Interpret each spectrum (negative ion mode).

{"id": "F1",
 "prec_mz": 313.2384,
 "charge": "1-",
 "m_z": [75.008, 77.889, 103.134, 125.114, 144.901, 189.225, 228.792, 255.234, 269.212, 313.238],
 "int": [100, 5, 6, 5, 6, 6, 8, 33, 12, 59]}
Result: Likely formula C18H34O4 ([M-H]-, ion C18H33O4-). Retention time: 4.8 min. Energy setting: 25.

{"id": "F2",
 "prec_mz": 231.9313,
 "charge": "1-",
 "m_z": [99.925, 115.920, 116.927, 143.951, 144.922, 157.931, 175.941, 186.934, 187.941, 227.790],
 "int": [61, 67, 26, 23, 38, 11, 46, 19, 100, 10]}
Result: Reads as inorganic or metal-containing ion. (p = 0.80). Retention time: 4.9 min. Energy setting: 25.

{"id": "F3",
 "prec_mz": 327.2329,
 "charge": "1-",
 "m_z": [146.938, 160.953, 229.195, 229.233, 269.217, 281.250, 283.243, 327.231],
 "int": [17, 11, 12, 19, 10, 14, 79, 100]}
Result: Ion formula C22H31O2-; adduct and structure open. May be an in-source fragment. Retention time: 4.8 min. Energy setting: 25.

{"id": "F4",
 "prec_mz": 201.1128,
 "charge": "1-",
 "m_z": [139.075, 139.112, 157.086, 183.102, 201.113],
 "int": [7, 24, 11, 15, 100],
 "ion": ["C8H11O2-", "", "C8H13O3-", "C10H15O3-", "C10H17O4- precursor"]}
Result: Best ion formula, uncertain: C10H17O4-. (p = 0.81). Retention time: 4.8 min. Energy setting: 25.

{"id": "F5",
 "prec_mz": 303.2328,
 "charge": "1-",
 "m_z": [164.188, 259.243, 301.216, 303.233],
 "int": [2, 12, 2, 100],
 "ion": ["", "C19H31-", "", "C20H31O2- precursor"]}
Result: Likely formula C20H32O2 ([M-H]-, ion C20H31O2-). (p = 0.90). Retention time: 4.8 min. Energy setting: 25.

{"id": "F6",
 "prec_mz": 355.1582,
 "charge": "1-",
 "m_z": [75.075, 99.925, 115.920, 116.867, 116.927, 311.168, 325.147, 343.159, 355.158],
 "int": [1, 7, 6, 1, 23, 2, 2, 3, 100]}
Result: Probably not a sample metabolite as such: iron adduct ion, FeC17H31O4-. (p = 0.54). Retention time: 4.8 min. Energy setting: 25.

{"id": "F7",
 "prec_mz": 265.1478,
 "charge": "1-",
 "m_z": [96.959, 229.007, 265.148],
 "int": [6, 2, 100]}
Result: Ion formula C12H25O4S-; adduct and structure open. This scan alone may not settle the call. Retention time: 4.8 min. Energy setting: 25.

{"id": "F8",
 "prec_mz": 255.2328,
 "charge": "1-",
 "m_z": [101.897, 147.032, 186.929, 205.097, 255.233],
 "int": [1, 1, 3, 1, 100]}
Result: Reads as inorganic or metal-containing ion. This scan alone may not settle the call. (p = 0.78). Retention time: 4.8 min. Energy setting: 25.

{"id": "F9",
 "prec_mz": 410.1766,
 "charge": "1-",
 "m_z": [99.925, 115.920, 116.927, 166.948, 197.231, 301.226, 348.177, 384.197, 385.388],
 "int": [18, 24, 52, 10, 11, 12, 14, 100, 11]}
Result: Probably not a sample metabolite as such: iron adduct ion, FeC17H37NO4Cl-. (p = 0.70). Retention time: 4.8 min. Energy setting: 25.

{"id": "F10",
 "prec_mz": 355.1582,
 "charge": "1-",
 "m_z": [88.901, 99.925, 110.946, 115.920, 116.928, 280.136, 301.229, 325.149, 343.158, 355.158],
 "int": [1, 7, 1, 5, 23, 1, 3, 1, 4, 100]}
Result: Probably not a sample metabolite as such: iron adduct ion, FeC17H31O4-. (p = 0.54). Retention time: 4.9 min. Energy setting: 25.

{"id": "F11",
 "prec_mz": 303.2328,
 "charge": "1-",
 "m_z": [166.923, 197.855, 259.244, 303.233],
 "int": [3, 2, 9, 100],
 "ion": ["", "", "C19H31-", "C20H31O2- precursor"]}
Result: Likely formula C20H32O2 ([M-H]-, ion C20H31O2-). (p = 0.88). Retention time: 4.9 min. Energy setting: 25.

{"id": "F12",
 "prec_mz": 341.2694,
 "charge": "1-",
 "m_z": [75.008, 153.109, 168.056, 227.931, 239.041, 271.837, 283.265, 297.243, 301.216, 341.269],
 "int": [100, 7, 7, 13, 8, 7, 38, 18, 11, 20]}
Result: Best ion formula, uncertain: C20H37O4-. This scan alone may not settle the call. Retention time: 4.8 min. Energy setting: 25.

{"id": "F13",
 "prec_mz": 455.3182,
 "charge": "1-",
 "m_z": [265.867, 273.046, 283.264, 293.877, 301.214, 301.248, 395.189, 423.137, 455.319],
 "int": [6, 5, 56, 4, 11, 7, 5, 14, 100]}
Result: Candidate ion formulas, none certain: C29H43O4- (29% of fragment height). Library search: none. Retention time: 4.8 min. Energy setting: 25.

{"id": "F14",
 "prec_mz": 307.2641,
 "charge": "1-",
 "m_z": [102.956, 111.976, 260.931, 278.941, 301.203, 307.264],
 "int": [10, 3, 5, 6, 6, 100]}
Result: Best ion formula, uncertain: C20H35O2-. This scan alone may not settle the call. Retention time: 4.8 min. Energy setting: 25.

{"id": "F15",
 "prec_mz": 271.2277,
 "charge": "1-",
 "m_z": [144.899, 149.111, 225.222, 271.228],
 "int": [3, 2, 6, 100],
 "ion": ["", "", "C15H29O-", "C16H31O3- precursor"]}
Result: Best ion formula, uncertain: C16H31O3-. (p = 0.88). Retention time: 4.8 min. Energy setting: 25.

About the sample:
Source: Mus musculus
Mass spectrometer: Thermo Q Exactive Plus Orbitrap
Sample metadata: material: liver; treatment: 24 h fasting then N-acetylcysteine; time: 3 h NAC; genotype: wild type; method: negative mode, reversed phase C18; chromatography: Reversed phase; ACQUITY UPLC CSH C18 (100 x 2.1mm,1.7um)
Dataset: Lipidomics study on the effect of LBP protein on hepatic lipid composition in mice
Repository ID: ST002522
